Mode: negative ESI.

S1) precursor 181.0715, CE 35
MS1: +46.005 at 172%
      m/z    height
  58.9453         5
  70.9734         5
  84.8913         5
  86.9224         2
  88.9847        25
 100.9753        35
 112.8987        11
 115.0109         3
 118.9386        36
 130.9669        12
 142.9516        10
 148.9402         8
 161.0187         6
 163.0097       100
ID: Best ion formula, uncertain: C6H13O6-. Some main peaks are unassigned, so the spectrum may be mixed. Eluted at 19.5 min.

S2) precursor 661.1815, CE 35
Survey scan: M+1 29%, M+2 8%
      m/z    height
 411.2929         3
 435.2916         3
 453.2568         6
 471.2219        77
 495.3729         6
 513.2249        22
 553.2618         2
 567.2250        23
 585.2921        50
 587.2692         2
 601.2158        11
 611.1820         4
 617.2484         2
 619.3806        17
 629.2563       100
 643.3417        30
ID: Best ion formula, uncertain: C24H37O21-. Another ion of the same compound would help confirm this. Some main peaks are unassigned, so the spectrum may be mixed. Eluted at 20.4 min.

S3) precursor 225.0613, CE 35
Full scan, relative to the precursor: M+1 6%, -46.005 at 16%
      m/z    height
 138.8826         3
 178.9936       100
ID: Best ion formula, uncertain: C7H13O8-. Some main peaks are unassigned, so the spectrum may be mixed. Eluted at 19.2 min.

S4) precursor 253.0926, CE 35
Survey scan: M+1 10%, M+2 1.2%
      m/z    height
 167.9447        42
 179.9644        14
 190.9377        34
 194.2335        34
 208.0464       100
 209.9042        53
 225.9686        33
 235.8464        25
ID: Best ion formula, uncertain: C9H17O8-. Some main peaks are unassigned, so the spectrum may be mixed. Eluted at 20.5 min.

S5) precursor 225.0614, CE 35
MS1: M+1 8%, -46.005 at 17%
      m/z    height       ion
 138.9702         2
 179.0571       100 C6H11O6-
 180.9365         2
 182.7944         3
ID: Best ion formula, uncertain: C7H13O8-. Eluted at 19.7 min.

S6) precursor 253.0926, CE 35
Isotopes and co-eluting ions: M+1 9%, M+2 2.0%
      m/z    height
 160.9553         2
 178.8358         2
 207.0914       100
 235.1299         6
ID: Best ion formula, uncertain: C9H17O8-. Some main peaks are unassigned, so the spectrum may be mixed. Eluted at 19.6 min.

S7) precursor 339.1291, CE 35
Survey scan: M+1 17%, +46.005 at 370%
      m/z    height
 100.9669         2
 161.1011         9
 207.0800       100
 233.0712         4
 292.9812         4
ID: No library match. Ranked ion formulas (unconfirmed): C18H19N4OS-, score 0.20. Eluted at 19.3 min.

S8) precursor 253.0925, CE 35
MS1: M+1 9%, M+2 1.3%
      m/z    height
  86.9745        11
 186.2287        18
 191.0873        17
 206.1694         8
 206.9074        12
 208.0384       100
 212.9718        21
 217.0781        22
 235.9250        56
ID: The ion is C9H17O8-. A better scan would help confirm this. Some main peaks are unassigned, so the spectrum may be mixed. Eluted at 19.9 min.

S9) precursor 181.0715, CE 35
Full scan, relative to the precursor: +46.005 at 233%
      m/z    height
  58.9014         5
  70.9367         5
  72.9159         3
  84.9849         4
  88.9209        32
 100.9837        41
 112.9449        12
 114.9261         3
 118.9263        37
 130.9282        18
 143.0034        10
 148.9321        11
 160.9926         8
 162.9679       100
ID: Best ion formula, uncertain: C6H13O6-. A better scan would help confirm this. Some main peaks are unassigned, so the spectrum may be mixed. Eluted at 20.0 min.

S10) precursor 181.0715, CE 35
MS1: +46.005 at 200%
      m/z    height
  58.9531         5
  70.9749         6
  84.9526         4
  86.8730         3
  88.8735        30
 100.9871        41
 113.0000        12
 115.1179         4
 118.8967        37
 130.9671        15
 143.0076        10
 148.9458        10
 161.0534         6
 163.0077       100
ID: Best ion formula, uncertain: C6H13O6-. A better scan would help confirm this. Some main peaks are unassigned, so the spectrum may be mixed. Eluted at 19.5 min.

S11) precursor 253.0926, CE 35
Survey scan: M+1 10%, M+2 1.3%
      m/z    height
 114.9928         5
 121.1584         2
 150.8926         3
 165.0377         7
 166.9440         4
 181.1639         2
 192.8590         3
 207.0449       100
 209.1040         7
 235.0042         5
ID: Best ion formula, uncertain: C9H17O8-. Some main peaks are unassigned, so the spectrum may be mixed. Eluted at 20.1 min.

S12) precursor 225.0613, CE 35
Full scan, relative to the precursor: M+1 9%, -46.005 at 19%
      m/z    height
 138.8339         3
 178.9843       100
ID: Best ion formula, uncertain: C7H13O8-. A better scan would help confirm this. Some main peaks are unassigned, so the spectrum may be mixed. Eluted at 19.6 min.

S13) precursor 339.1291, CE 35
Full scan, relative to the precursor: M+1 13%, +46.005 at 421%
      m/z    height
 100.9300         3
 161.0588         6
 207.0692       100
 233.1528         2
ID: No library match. Ranked ion formulas (unconfirmed): C18H19N4OS-, score 0.11. Eluted at 19.8 min.

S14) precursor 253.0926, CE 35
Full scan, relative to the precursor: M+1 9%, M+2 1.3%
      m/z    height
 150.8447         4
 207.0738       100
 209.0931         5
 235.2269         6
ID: Best ion formula, uncertain: C9H17O8-. Some main peaks are unassigned, so the spectrum may be mixed. Eluted at 20.5 min.

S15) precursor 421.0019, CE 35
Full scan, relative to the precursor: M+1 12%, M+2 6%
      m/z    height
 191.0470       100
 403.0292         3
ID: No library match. Ranked ion formulas (unconfirmed): C15H13BrF3N2O4-, score 0.89. The first would be C15H14BrF3N2O4 as [M-H]-. Eluted at 20.2 min.

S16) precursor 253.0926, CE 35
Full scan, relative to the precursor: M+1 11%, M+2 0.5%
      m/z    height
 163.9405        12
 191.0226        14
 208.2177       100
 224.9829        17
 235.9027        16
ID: The ion is C9H17O8-. A better scan would help confirm this. Some main peaks are unassigned, so the spectrum may be mixed. Eluted at 20.0 min.

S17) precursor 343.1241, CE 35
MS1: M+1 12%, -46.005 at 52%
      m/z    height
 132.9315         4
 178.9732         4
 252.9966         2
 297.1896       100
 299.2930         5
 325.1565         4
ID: Best ion formula, uncertain: C12H23O11-. Some main peaks are unassigned, so the spectrum may be mixed. Eluted at 19.8 min.

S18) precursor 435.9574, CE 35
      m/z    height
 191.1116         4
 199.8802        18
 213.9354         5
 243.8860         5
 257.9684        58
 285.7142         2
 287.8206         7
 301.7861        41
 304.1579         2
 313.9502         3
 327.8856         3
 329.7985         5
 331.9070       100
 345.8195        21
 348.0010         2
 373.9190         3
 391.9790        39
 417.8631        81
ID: Likely inorganic or metal-containing ion. Eluted at 20.3 min.

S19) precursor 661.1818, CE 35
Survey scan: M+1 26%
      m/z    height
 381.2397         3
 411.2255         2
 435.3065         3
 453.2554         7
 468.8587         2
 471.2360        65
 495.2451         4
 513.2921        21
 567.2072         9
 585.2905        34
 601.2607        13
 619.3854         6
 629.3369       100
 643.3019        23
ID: Best ion formula, uncertain: C24H37O21-. Another ion of the same compound would help confirm this. Some main peaks are unassigned, so the spectrum may be mixed. Eluted at 20.3 min.

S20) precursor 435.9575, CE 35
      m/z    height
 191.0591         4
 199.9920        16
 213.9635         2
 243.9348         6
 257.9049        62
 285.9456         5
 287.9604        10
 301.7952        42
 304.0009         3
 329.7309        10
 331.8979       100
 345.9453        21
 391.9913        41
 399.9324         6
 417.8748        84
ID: Likely inorganic or metal-containing ion. Eluted at 20.3 min.

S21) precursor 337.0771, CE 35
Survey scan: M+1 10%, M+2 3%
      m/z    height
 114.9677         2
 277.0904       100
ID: Best ion formula, uncertain: C12H17O11-. A better scan would help confirm this. Eluted at 20.1 min.

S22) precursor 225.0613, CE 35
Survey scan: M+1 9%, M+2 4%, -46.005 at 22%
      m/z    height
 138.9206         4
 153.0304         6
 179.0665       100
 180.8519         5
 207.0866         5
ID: Best ion formula, uncertain: C7H13O8-. A better scan would help confirm this. Some main peaks are unassigned, so the spectrum may be mixed. Eluted at 20.1 min.

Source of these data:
Listed for the study as a whole: Petroselinum crispum, blank sample
MS platform: LTQ-FT (Thermo Fisher Scientific)
Sample metadata: treatment: cultivation shelf grown, 15N labeled; cultivar: Paramount; organism: Petroselinum crispum; tissue: shoot
Data set: LC-MS analysis of parsley
Repository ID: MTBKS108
